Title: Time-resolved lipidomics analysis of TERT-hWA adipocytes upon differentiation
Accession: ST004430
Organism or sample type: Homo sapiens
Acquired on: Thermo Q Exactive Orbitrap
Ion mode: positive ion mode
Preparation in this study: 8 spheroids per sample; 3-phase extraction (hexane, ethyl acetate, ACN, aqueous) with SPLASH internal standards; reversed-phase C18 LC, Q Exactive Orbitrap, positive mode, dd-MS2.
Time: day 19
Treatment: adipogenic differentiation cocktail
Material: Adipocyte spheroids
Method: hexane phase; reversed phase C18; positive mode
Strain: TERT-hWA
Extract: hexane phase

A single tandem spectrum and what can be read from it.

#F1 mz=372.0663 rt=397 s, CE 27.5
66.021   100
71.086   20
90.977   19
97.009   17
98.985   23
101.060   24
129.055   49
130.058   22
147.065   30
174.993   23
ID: By mass alone: 129.055 C6H9O3+, 101.060 C5H9O2+, 71.086 C5H11+. No confident formula. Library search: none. The spectrum may be mixed.
